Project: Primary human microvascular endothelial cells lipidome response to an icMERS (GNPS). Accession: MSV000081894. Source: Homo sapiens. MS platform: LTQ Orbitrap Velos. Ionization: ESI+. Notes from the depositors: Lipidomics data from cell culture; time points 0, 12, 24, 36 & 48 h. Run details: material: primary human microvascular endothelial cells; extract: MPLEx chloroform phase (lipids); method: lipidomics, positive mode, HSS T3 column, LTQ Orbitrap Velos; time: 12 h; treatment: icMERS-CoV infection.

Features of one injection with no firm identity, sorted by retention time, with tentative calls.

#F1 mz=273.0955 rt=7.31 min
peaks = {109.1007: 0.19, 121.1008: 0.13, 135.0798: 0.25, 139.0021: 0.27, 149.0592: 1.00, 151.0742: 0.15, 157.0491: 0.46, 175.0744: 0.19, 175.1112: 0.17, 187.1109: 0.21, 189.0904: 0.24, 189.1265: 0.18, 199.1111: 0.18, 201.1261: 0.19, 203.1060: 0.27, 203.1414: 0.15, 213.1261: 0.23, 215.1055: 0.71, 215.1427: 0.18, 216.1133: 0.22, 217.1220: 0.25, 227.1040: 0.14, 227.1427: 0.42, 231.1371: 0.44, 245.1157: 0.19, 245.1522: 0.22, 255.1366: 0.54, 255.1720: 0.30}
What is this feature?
Fragments with one fitting formula: 121.1008 C9H13+, 109.1007 C8H13+.

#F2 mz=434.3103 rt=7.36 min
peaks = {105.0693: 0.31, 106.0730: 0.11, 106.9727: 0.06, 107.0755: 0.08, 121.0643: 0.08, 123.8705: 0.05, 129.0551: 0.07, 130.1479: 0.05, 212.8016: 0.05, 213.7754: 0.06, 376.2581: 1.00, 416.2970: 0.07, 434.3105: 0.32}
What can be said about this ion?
Fragments with one fitting formula: 129.0551 C6H9O3+, 105.0693 C8H9+.

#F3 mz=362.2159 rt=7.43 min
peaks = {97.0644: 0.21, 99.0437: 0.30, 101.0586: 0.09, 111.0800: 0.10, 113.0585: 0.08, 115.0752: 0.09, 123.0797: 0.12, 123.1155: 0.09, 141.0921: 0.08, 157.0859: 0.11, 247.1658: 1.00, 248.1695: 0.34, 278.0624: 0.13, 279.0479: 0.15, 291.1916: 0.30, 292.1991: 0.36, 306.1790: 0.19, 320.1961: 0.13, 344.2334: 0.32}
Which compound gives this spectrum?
Tentative composition C17H32NO7+. This spectrum alone may not be enough to confirm it.

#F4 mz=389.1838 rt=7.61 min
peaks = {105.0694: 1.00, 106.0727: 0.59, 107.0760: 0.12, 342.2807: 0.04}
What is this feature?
Fragments with one fitting formula: 105.0694 C8H9+. Tentative formulas, best first: C24H25N2O3+, score 0.53. The first would be C24H24N2O3 as [M+H]+.

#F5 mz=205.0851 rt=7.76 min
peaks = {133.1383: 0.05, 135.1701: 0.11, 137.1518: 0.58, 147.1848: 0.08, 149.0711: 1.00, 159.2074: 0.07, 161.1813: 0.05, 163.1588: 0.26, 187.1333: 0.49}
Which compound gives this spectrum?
Tentative composition C12H13O3+. A better scan would help confirm this. Some main peaks are unassigned, so the spectrum may be mixed.

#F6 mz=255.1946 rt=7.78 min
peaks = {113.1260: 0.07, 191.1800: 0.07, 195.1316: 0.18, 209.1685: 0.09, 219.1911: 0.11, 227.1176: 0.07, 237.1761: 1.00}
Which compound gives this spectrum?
Composition C15H27O3+; not identified further. A better scan would help confirm this. Some main peaks are unassigned, so the spectrum may be mixed.

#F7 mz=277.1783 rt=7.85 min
peaks = {137.0756: 0.05, 149.0513: 0.10, 155.0899: 0.16, 165.1129: 0.07, 193.1169: 0.05, 219.1483: 0.05, 221.1157: (1.00, "C13H17O3+"), 231.1369: (0.06, "C15H19O2+"), 249.1497: 0.07, 259.1570: 0.69}
Annotation?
Tentative composition C17H25O3+.

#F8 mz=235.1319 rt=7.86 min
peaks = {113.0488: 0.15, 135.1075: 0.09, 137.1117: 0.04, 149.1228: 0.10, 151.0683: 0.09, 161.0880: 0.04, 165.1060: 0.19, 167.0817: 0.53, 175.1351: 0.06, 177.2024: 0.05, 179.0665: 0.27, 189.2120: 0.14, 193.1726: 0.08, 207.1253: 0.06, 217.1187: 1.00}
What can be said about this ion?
Composition C14H19O3+; not identified further. A better scan would help confirm this. Some main peaks are unassigned, so the spectrum may be mixed.

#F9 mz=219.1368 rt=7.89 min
peaks = {135.0548: 0.02, 135.0801: (0.03, "C9H11O+"), 136.0389: 0.01, 145.0642: (0.01, "C10H9O+"), 149.0593: (0.11, "C9H9O2+"), 149.0959: (0.01, "C10H13O+"), 163.0751: (0.01, "C10H11O2+"), 173.0955: (0.04, "C12H13O+"), 175.1115: (0.02, "C12H15O+"), 177.0798: 0.01, 177.0886: 0.01, 177.1271: (0.01, "C12H17O+"), 190.0939: 0.01, 191.0699: 0.03, 191.1067: (0.02, "C12H15O2+"), 192.1015: 0.11, 192.1208: 0.02, 201.1269: (0.05, "C14H17O+"), 210.1120: 0.03, 219.1369: (1.00, "precursor")}
Annotation?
C14H19O2+; most likely C14H18O2 as [M+H]+. No structure assigned.

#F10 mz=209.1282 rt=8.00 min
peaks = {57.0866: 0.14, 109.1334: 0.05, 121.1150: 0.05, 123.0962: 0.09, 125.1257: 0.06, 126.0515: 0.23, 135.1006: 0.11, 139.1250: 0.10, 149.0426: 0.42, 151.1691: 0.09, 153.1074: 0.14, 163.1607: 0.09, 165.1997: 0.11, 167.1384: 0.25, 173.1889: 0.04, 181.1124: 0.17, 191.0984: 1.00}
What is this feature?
Composition C11H17N2O2+; not identified further. A better scan would help confirm this. Some main peaks are unassigned, so the spectrum may be mixed.

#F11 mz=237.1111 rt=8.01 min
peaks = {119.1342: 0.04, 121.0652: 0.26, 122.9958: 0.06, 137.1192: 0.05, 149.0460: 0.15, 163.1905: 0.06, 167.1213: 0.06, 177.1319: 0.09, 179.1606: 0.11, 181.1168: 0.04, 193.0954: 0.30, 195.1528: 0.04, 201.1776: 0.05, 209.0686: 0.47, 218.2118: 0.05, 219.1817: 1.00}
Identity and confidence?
Composition C13H17O4+; not identified further. A better scan would help confirm this. Some main peaks are unassigned, so the spectrum may be mixed.

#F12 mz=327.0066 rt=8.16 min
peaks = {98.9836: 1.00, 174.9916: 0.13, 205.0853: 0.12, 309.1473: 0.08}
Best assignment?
Tentative composition C9H19Cl3O4P+. Class: Organic phosphoric acids and derivatives.
Ranked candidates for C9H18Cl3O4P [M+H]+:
- Tris(1-chloro-2-propyl)phosphate, CC(CCl)OP(=O)(OC(C)CCl)OC(C)CCl, p=28%
- Tris(2-chloropropyl) phosphate, CC(Cl)COP(=O)(OCC(C)Cl)OCC(C)Cl, p=11%
- something else, p=61%

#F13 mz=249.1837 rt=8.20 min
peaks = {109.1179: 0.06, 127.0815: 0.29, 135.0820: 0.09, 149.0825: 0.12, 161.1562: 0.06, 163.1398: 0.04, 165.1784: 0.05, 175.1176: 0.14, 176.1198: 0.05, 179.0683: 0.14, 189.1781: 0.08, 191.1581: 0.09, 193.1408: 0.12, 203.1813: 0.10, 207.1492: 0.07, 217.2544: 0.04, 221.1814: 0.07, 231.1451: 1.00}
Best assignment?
Tentative composition C16H25O2+. A better scan would help confirm this. Some main peaks are unassigned, so the spectrum may be mixed.

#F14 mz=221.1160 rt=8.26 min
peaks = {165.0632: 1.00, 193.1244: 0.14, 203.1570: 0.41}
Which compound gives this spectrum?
Composition C13H17O3+; not identified further. A better scan would help confirm this. Some main peaks are unassigned, so the spectrum may be mixed.

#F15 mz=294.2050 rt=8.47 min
peaks = {161.0959: (0.18, "C11H13O+"), 165.0547: (0.05, "C9H9O3+"), 182.0568: 0.08, 203.1060: 0.44, 210.1321: 0.11, 211.1164: 0.05, 221.1165: (1.00, "C13H17O3+")}
Which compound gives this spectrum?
C17H28NO3+; most likely C17H24O3 as [M+NH4]+. No structure assigned. Class: Benzene and substituted derivatives.
